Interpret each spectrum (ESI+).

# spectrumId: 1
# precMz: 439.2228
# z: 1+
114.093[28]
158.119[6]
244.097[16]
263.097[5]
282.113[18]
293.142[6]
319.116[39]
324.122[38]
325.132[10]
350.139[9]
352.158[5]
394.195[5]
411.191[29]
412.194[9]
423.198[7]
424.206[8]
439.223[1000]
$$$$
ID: Precursor loses C2H4 to 411.191. By mass alone: 114.093 C6H12NO+. No formula scored well. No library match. RT = 134 s

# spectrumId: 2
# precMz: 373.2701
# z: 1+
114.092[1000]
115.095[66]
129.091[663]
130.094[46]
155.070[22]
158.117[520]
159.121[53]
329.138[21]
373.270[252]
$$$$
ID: Tentative formulas, best first: C19H37N2O5+ 0.64. Top candidate: [M+H]+ of C19H36N2O5. Assuming C19H37N2O5+: main product ions: 158.117 C8H16NO2+, 129.091 C7H13O2+, 114.092 C6H12NO+. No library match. RT = 39 s

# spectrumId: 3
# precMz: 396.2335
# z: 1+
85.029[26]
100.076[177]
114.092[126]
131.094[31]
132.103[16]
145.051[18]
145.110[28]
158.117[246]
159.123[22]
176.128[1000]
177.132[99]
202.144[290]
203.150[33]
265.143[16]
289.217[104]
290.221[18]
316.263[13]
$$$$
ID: Tentative formulas, best first: C20H34N3O3S+ 0.22. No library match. RT = 23 s

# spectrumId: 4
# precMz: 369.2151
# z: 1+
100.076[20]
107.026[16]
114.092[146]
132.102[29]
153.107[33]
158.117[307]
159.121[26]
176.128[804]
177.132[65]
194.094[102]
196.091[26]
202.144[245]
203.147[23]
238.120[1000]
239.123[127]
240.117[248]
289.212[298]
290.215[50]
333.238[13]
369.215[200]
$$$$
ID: Tentative formulas, best first: C17H29N4O5+ 0.10. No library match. RT = 20 s

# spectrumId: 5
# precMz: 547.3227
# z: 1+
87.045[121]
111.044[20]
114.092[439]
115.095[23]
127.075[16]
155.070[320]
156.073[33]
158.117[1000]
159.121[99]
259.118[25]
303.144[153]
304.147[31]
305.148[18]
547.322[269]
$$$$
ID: By mass alone: 87.045 C4H7O2+. Tentative formulas, best first: C30H47N2O5S+ 0.14. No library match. RT = 110 s

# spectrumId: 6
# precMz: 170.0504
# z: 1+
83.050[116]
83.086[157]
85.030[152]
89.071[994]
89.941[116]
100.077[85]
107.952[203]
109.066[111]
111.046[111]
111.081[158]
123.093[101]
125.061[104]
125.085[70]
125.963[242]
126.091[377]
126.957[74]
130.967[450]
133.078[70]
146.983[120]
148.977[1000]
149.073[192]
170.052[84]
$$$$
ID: By mass alone: 109.066 C7H9O+. No formula scored well. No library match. RT = 52 s

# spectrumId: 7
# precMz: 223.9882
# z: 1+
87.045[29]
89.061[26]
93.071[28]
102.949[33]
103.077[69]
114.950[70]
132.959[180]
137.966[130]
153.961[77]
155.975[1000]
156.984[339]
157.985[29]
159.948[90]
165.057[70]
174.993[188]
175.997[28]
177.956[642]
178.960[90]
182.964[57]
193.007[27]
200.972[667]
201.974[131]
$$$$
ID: Reads as inorganic or metal-containing ion. Estimated probability 0.80. RT = 13 s

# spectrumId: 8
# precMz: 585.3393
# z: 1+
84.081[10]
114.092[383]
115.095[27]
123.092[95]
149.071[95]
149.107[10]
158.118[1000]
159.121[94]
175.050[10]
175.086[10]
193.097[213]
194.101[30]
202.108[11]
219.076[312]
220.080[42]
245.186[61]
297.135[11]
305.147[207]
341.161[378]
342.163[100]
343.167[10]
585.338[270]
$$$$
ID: By mass alone: 123.092 C7H11N2+. Tentative formulas, best first: C29H49N2O10+ 0.09. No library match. RT = 109 s

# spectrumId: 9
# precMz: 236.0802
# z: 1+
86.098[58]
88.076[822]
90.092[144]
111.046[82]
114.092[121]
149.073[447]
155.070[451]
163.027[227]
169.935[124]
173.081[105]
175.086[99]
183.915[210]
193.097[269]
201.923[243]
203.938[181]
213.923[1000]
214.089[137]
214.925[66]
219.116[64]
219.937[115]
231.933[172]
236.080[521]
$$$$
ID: By mass alone: 90.092 C4H12NO+, 88.076 C4H10NO+, 86.098 C5H12N+. No formula scored well. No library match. RT = 65 s

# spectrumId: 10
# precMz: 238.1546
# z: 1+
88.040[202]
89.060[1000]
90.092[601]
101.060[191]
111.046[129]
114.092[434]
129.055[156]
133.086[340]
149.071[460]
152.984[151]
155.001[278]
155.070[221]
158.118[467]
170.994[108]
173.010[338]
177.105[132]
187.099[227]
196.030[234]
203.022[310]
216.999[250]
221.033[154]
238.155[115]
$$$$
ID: By mass alone: 90.092 C4H12NO+, 89.060 C4H9O2+, 88.040 C3H6NO2+. No formula scored well. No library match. RT = 44 s

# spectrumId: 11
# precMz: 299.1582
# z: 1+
89.060[144] (C4H9O2+)
106.065[50] (C7H8N+)
107.071[117] (C4H11O3+)
108.068[31]
114.092[143] (C6H12NO+)
123.092[716] (C7H11N2+)
124.095[53]
135.055[58] (C7H7N2O+)
149.071[99] (C8H9N2O+)
149.107[32]
151.087[150] (C8H11N2O+)
152.080[26]
158.117[72] (C8H16NO2+)
175.087[358]
176.090[44]
193.097[1000] (C10H13N2O2+)
194.101[136]
211.107[31]
214.058[234] (C8H10N2O5+•)
237.123[215] (C12H17N2O3+ (C2H6O2 lost))
238.126[34]
299.159[157] (C14H23N2O5+ (precursor))
$$$$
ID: Best ion formula, uncertain: C14H23N2O5+. Estimated probability 0.81. RT = 118 s

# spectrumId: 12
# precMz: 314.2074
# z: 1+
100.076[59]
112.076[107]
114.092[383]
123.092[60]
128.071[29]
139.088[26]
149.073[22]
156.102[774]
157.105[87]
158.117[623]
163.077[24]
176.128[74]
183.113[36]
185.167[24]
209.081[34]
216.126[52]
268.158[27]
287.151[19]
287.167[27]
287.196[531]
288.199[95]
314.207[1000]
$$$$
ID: Precursor loses HCN to 287.196. By mass alone: 123.092 C7H11N2+. Tentative formulas, best first: C15H28N3O4+ 0.18. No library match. RT = 34 s

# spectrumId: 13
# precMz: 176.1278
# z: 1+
88.076[8] (C4H10NO+ (C4H8O2 lost))
100.076[15] (C5H10NO+ (C3H8O2 lost))
114.092[52] (C6H12NO+ (C2H6O2 lost))
132.102[104] (C6H14NO2+ (C2H4O lost))
133.105[7]
154.060[6]
158.117[11] (C8H16NO2+ (H2O lost))
172.952[5]
176.128[1000] (C8H18NO3+ (precursor))
$$$$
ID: Ion C8H18NO3+, likely [M+H]+ of C8H17NO3; structure open. Estimated probability 0.78. RT = 17 s

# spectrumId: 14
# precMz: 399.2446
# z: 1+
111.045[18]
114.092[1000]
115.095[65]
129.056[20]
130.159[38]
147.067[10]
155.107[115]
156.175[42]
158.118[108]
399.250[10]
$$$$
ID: Tentative formulas, best first: C19H35N4O3S+ 0.08. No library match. RT = 99 s

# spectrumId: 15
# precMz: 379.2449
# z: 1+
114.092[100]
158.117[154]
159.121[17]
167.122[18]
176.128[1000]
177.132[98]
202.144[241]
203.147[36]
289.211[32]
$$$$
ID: Tentative formulas, best first: C17H35N2O7+ 0.31. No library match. RT = 21 s

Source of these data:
Organism or sample type: Homo sapiens
Instrument: Q Exactive
Preparation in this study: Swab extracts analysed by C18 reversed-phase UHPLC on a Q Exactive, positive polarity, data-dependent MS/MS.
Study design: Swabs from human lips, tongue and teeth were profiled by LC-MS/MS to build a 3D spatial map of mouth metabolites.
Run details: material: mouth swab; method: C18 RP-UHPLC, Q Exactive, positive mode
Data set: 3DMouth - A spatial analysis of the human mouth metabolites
Tags: Human, Swab, Mouth, Teeth
